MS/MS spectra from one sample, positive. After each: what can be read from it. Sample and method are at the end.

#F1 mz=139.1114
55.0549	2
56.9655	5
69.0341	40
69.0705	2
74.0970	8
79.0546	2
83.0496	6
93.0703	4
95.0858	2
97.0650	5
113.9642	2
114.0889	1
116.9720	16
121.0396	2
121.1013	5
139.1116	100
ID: [M+H]+ of C9H14O, probably Isophorone, CC1=CC(=O)CC(C)(C)C1. Class: Organooxygen compounds. Confidence 0.71. Retention 725 s.
Chance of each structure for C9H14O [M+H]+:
  Isophorone, CC1=CC(=O)CC(C)(C)C1: 71%
  3,4,5-trimethylcyclohex-2-en-1-one, CC1=CC(=O)CC(C)C1C: 6%
  4-ethyl-3,4-dimethylcyclopent-2-en-1-one, CCC1(C)CC(=O)C=C1C: 6%
  3,6-dimethylcyclohept-2-en-1-one, CC1=CC(=O)CC(C)CC1: 4%
  other: 13%
Peak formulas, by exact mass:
  m/z 139.1116 C9H15O+ (precursor)
  m/z 121.1013 C9H13+ (loss of H2O)
  m/z 97.0650 C6H9O+ (loss of C3H6)
  m/z 95.0858 C7H11+ (loss of C2H4O)
  m/z 93.0703 C7H9+ (loss of C2H6O)
  m/z 83.0496 C5H7O+ (loss of C4H8)
  m/z 69.0705 C5H9+ (loss of C4H6O)
  m/z 69.0341 C4H5O+ (loss of C5H10)
  m/z 55.0549 C4H7+ (loss of C5H8O)

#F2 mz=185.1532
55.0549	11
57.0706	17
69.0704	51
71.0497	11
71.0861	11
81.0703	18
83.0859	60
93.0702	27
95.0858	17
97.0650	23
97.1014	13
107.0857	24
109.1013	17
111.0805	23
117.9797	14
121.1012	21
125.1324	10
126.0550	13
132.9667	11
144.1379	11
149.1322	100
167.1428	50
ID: [M+H]+ of C11H20O2; probably delta-Undecalactone, CCCCCCC1CCCC(=O)O1 or a near isomer. Class: Lactones. Confidence 0.72. Retention 725 s.
Chance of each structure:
  delta-Undecalactone, CCCCCCC1CCCC(=O)O1 as [M+H]+: 23%
  3S-hydroxy-undecanoic acid, CCCCCCCCC(O)CC(=O)O as [M+H-H2O]+: 5%
  gamma-Undecalactone, CCCCCCCC1CCC(=O)O1 as [M+H]+: 5%
  CCCCCCC1(C)CCC(=O)O1 as [M+H]+: 4%
  other: 63%
Peak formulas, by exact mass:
  m/z 167.1428 C11H19O+ (loss of H2O)
  m/z 149.1322 C11H17+ (loss of 2 H2O)
  m/z 125.1324 C9H17+ (loss of C2H4O2)
  m/z 121.1012 C9H13+ (loss of C2H8O2)
  m/z 111.0805 C7H11O+ (loss of C4H10O)
  m/z 109.1013 C8H13+ (loss of C3H8O2)
  m/z 107.0857 C8H11+ (loss of C3H10O2)
  m/z 97.1014 C7H13+ (loss of C4H8O2)
  m/z 97.0650 C6H9O+ (loss of C5H12O)
  m/z 95.0858 C7H11+ (loss of C4H10O2)
  m/z 93.0702 C7H9+ (loss of C4H12O2)
  m/z 83.0859 C6H11+
  m/z 81.0703 C6H9+
  m/z 71.0861 C5H11+
  m/z 71.0497 C4H7O+
  m/z 69.0704 C5H9+
  m/z 57.0706 C4H9+
  m/z 55.0549 C4H7+

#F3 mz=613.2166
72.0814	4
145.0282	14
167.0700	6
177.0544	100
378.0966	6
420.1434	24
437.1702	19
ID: Tentative composition C34H33N2O9+. Confidence 0.63. Retention 725 s.
Peak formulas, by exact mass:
  m/z 437.1702 C24H25N2O6+
  m/z 420.1434 C24H22NO6+
  m/z 378.0966 C21H16NO6+
  m/z 177.0544 C10H9O3+
  m/z 167.0700 C9H11O3+
  m/z 145.0282 C9H5O2+

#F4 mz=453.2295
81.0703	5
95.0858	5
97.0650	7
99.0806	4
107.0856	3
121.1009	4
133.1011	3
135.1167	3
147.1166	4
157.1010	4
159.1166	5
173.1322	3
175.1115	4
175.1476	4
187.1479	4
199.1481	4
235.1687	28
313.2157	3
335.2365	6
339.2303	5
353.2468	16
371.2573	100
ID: Low-mass fragments fit 159.1166 C12H15+, 97.0650 C6H9O+, 81.0703 C6H9+. Ranked ion formulas (unconfirmed): C24H37O6S+, score 0.42. Retention 726 s.

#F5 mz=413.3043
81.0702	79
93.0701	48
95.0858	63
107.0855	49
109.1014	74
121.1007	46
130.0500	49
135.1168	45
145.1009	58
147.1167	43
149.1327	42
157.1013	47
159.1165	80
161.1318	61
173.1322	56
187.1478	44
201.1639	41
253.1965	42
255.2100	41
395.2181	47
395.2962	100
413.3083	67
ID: Ion formula C27H41O3+; adduct and structure open. Class: Steroids and steroid derivatives. Confidence 1.00. Retention 727 s.
Peak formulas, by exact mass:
  m/z 413.3083 C27H41O3+ (precursor)
  m/z 255.2100 C19H27+
  m/z 201.1639 C15H21+
  m/z 187.1478 C14H19+
  m/z 173.1322 C13H17+
  m/z 161.1318 C12H17+
  m/z 159.1165 C12H15+
  m/z 157.1013 C12H13+
  m/z 149.1327 C11H17+
  m/z 147.1167 C11H15+
  m/z 145.1009 C11H13+
  m/z 135.1168 C10H15+
  m/z 121.1007 C9H13+
  m/z 109.1014 C8H13+
  m/z 107.0855 C8H11+
  m/z 95.0858 C7H11+
  m/z 93.0701 C7H9+
  m/z 81.0702 C6H9+

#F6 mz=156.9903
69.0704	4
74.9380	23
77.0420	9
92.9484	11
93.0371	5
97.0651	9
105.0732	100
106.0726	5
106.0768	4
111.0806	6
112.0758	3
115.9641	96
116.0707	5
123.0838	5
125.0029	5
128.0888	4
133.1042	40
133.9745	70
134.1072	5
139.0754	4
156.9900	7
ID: No annotation. Retention 727 s.

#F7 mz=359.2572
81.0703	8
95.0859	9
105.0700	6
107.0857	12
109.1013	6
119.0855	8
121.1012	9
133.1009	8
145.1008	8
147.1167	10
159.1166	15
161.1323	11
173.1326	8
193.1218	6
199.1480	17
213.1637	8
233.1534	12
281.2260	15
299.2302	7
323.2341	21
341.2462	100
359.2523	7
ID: Ion formula C23H35O3+; adduct and structure open. Retention 728 s.

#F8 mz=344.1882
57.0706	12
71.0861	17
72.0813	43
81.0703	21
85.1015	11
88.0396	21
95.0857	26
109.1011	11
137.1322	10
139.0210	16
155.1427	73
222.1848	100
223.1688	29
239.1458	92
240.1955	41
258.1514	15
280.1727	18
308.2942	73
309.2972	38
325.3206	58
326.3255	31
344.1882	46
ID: Ion C17H30NO4S+, likely [M+H]+ of C17H29NO4S; structure open. Confidence 0.74. Retention 728 s.
Peak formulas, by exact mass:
  m/z 344.1882 C17H30NO4S+ (precursor)
  m/z 280.1727 C16H26NOS+ (loss of CH2O2 + H2O)
  m/z 258.1514 C13H24NO2S+ (loss of C4H6O2)
  m/z 240.1955 C14H26NO2+
  m/z 239.1458 C14H23OS+
  m/z 223.1688 C14H23O2+
  m/z 222.1848 C14H24NO+
  m/z 155.1427 C10H19O+
  m/z 139.0210 C7H7OS+
  m/z 137.1322 C10H17+
  m/z 109.1011 C8H13+
  m/z 95.0857 C7H11+
  m/z 88.0396 C3H6NO2+
  m/z 85.1015 C6H13+
  m/z 81.0703 C6H9+
  m/z 72.0813 C4H10N+
  m/z 71.0861 C5H11+
  m/z 57.0706 C4H9+

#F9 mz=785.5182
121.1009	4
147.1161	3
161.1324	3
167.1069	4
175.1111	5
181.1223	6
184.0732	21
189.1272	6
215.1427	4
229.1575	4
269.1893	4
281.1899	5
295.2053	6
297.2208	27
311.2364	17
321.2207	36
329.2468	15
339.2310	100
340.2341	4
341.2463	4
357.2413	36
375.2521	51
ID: Tentative composition C46H73O10+. Confidence 0.72. Retention 728 s.
Peak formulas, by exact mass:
  m/z 375.2521 C23H35O4+
  m/z 357.2413 C23H33O3+
  m/z 339.2310 C23H31O2+
  m/z 329.2468 C22H33O2+
  m/z 321.2207 C23H29O+
  m/z 311.2364 C22H31O+
  m/z 297.2208 C21H29O+
  m/z 295.2053 C21H27O+
  m/z 281.1899 C20H25O+
  m/z 189.1272 C13H17O+
  m/z 184.0732 C9H12O4+•
  m/z 181.1223 C11H17O2+
  m/z 175.1111 C12H15O+
  m/z 167.1069 C10H15O2+

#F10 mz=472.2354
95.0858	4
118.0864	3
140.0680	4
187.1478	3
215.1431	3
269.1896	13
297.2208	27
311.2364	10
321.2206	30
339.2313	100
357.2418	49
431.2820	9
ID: Ion C23H38NO7S+, likely [M+NH4]+ of C23H34O7S; structure open. Some main peaks are unassigned, so the spectrum may be mixed. Retention 728 s.

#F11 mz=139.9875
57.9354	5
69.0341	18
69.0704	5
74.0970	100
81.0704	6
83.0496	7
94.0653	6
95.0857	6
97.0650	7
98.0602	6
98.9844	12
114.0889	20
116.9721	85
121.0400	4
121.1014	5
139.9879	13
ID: No annotation. Retention 729 s.

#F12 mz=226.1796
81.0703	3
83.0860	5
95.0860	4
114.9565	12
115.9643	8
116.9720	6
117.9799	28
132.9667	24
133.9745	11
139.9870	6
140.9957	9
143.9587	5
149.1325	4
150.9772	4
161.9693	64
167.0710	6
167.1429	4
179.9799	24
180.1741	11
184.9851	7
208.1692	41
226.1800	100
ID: Ion C13H24NO2+, likely [M+H]+ of C13H23NO2; structure open. Some main peaks are unassigned, so the spectrum may be mixed. Retention 729 s.

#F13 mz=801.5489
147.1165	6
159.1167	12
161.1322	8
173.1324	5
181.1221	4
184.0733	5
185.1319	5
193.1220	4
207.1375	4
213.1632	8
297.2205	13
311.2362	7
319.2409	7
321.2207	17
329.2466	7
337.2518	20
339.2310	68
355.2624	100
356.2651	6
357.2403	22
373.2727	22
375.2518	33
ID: Low-mass fragments fit 161.1322 C12H17+, 159.1167 C12H15+, 147.1165 C11H15+. Retention 729 s.

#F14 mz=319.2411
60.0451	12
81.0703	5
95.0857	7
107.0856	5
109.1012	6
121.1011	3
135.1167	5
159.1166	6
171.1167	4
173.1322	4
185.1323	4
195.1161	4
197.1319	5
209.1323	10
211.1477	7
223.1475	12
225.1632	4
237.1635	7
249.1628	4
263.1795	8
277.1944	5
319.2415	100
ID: Tentative composition C24H31+. This spectrum alone may not be enough to confirm it. Confidence 0.70. Retention 731 s.
Peak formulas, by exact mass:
  m/z 319.2415 C24H31+ (precursor)
  m/z 277.1944 C21H25+ (loss of C3H6)
  m/z 263.1795 C20H23+ (loss of C4H8)
  m/z 249.1628 C19H21+ (loss of C5H10)
  m/z 237.1635 C18H21+ (loss of C6H10)
  m/z 225.1632 C17H21+ (loss of C7H10)
  m/z 223.1475 C17H19+ (loss of C7H12)
  m/z 211.1477 C16H19+
  m/z 209.1323 C16H17+
  m/z 197.1319 C15H17+
  m/z 195.1161 C15H15+
  m/z 185.1323 C14H17+
  m/z 173.1322 C13H17+
  m/z 171.1167 C13H15+
  m/z 159.1166 C12H15+
  m/z 135.1167 C10H15+
  m/z 121.1011 C9H13+
  m/z 109.1012 C8H13+
  m/z 107.0856 C8H11+
  m/z 95.0857 C7H11+
  m/z 81.0703 C6H9+

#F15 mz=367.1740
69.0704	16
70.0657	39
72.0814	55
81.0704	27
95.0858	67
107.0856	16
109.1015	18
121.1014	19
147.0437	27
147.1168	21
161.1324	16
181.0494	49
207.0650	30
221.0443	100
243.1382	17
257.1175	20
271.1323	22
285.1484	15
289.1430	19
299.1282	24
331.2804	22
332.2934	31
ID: Low-mass fragments fit 161.1324 C12H17+, 147.1168 C11H15+, 121.1014 C9H13+, 109.1015 C8H13+, 107.0856 C8H11+, 95.0858 C7H11+. Retention 731 s.

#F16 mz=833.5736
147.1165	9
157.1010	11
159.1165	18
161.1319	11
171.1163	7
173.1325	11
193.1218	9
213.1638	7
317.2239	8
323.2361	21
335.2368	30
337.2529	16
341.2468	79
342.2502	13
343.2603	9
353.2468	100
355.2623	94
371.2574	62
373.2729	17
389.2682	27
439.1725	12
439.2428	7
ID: Low-mass fragments fit 173.1325 C13H17+, 171.1163 C13H15+, 159.1165 C12H15+, 157.1010 C12H13+, 147.1165 C11H15+. Retention 731 s.

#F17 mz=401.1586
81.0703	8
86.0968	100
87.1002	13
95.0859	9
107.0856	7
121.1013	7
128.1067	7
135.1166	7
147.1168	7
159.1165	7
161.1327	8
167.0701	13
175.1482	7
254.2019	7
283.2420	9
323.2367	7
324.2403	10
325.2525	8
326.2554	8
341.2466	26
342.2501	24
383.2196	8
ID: Low-mass fragments fit 161.1327 C12H17+, 159.1165 C12H15+, 147.1168 C11H15+, 135.1166 C10H15+, 128.1067 C7H14NO+, 121.1013 C9H13+, 107.0856 C8H11+, 95.0859 C7H11+, 86.0968 C5H12N+, 81.0703 C6H9+. Retention 731 s.

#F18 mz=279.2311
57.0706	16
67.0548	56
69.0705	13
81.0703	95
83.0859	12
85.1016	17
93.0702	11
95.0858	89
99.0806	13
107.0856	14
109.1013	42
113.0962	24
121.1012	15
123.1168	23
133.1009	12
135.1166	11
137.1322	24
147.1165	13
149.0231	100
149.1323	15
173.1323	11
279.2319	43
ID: Ion formula C18H31O2+; adduct and structure open. Class: Fatty Acyls. Confidence 1.00. Retention 733 s.
Peak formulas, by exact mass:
  m/z 279.2319 C18H31O2+ (precursor)
  m/z 149.1323 C11H17+
  m/z 147.1165 C11H15+
  m/z 137.1322 C10H17+
  m/z 135.1166 C10H15+
  m/z 133.1009 C10H13+
  m/z 123.1168 C9H15+
  m/z 121.1012 C9H13+
  m/z 113.0962 C7H13O+
  m/z 109.1013 C8H13+
  m/z 107.0856 C8H11+
  m/z 99.0806 C6H11O+
  m/z 95.0858 C7H11+
  m/z 93.0702 C7H9+
  m/z 85.1016 C6H13+
  m/z 83.0859 C6H11+
  m/z 81.0703 C6H9+
  m/z 69.0705 C5H9+
  m/z 67.0548 C5H7+
  m/z 57.0706 C4H9+

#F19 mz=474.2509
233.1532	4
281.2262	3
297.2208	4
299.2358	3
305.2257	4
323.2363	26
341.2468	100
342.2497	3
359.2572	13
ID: Ion C23H40NO7S+, likely [M+NH4]+ of C23H36O7S; structure open. Some main peaks are unassigned, so the spectrum may be mixed. Retention 734 s.

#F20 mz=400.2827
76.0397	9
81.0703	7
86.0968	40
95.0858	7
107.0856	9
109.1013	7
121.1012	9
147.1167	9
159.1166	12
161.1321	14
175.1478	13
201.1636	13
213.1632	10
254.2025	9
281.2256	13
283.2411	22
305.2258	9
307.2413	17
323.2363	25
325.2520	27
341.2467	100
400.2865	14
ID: Tentative composition C25H38NO3+. Confidence 0.53. Retention 734 s.
Peak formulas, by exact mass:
  m/z 400.2865 C25H38NO3+ (precursor)
  m/z 341.2467 C23H33O2+ (loss of C2H5NO)
  m/z 325.2520 C23H33O+ (loss of C2H5NO2)
  m/z 323.2363 C23H31O+ (loss of C2H7NO2)
  m/z 307.2413 C23H31+ (loss of C2H7NO3)
  m/z 305.2258 C23H29+ (loss of C2H9NO3)
  m/z 283.2411 C21H31+
  m/z 281.2256 C21H29+
  m/z 213.1632 C16H21+
  m/z 201.1636 C15H21+
  m/z 175.1478 C13H19+
  m/z 161.1321 C12H17+
  m/z 159.1166 C12H15+
  m/z 147.1167 C11H15+
  m/z 121.1012 C9H13+
  m/z 109.1013 C8H13+
  m/z 107.0856 C8H11+
  m/z 95.0858 C7H11+
  m/z 86.0968 C5H12N+
  m/z 81.0703 C6H9+
  m/z 76.0397 C2H6NO2+

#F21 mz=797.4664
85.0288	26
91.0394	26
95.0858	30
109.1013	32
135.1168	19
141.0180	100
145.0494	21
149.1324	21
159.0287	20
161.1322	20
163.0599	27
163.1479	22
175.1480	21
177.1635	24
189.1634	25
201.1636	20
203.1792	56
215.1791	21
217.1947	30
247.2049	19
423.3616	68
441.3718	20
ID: [M+H]+ of C42H68O14; a weak lead is Soyasaponin III, CC1(C)CC(O)C2(C)CCC3(C)C(=CCC4C5(C)CCC(OC6OC(C(=O)O)C(O)C(O)C6OC6OC(CO)C(O)C(O)C6O)C(C)(CO)C5CCC43C)C2C1 or something close to it. Confidence 0.52. Retention 736 s.
Chance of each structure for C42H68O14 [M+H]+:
  Soyasaponin III, CC1(C)CC(O)C2(C)CCC3(C)C(=CCC4C5(C)CCC(OC6OC(C(=O)O)C(O)C(O)C6OC6OC(CO)C(O)C(O)C6O)C(C)(CO)C5CCC43C)C2C1: 29%
  other: 71%
Peak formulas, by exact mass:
  m/z 441.3718 C30H49O2+
  m/z 423.3616 C30H47O+
  m/z 247.2049 C17H27O+
  m/z 217.1947 C16H25+
  m/z 215.1791 C16H23+
  m/z 203.1792 C15H23+
  m/z 201.1636 C15H21+
  m/z 189.1634 C14H21+
  m/z 177.1635 C13H21+
  m/z 175.1480 C13H19+
  m/z 163.1479 C12H19+
  m/z 163.0599 C6H11O5+
  m/z 161.1322 C12H17+
  m/z 159.0287 C6H7O5+
  m/z 149.1324 C11H17+
  m/z 145.0494 C6H9O4+
  m/z 141.0180 C6H5O4+
  m/z 135.1168 C10H15+
  m/z 109.1013 C8H13+
  m/z 95.0858 C7H11+
  m/z 91.0394 C3H7O3+
  m/z 85.0288 C4H5O2+

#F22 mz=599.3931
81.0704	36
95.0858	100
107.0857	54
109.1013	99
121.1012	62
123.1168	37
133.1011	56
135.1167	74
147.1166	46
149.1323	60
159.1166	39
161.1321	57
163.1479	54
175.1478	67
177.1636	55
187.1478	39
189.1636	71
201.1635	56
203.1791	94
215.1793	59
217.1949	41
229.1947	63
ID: [M+H-2H2O]+ of C36H58O9; a weak lead is soyasapogenol B 3-O-beta-glucuronide, CC1(C)CC(O)C2(C)CCC3(C)C(=CCC4C5(C)CCC(OC6OC(C(=O)O)C(O)C(O)C6O)C(C)(CO)C5CCC43C)C2C1 or something close to it. Confidence 0.51. Retention 736 s.
Chance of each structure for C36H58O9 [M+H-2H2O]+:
  soyasapogenol B 3-O-beta-glucuronide, CC1(C)CC(O)C2(C)CCC3(C)C(=CCC4C5(C)CCC(OC6OC(C(=O)O)C(O)C(O)C6O)C(C)(CO)C5CCC43C)C2C1: 24%
  other: 76%
Peak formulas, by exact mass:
  m/z 229.1947 C17H25+
  m/z 217.1949 C16H25+
  m/z 215.1793 C16H23+
  m/z 203.1791 C15H23+
  m/z 201.1635 C15H21+
  m/z 189.1636 C14H21+
  m/z 187.1478 C14H19+
  m/z 177.1636 C13H21+
  m/z 175.1478 C13H19+
  m/z 163.1479 C12H19+
  m/z 161.1321 C12H17+
  m/z 159.1166 C12H15+
  m/z 149.1323 C11H17+
  m/z 147.1166 C11H15+
  m/z 135.1167 C10H15+
  m/z 133.1011 C10H13+
  m/z 123.1168 C9H15+
  m/z 121.1012 C9H13+
  m/z 109.1013 C8H13+
  m/z 107.0857 C8H11+
  m/z 95.0858 C7H11+
  m/z 81.0704 C6H9+

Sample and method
Sample origin: Mus musculus
Sample: treatment: high-fat diet
Project: The effect of Hyperoside in High-fat Fed mus on Metabolism
Keywords: hyperin, intestinal flora, transcriptomics, metabolomics
Accession: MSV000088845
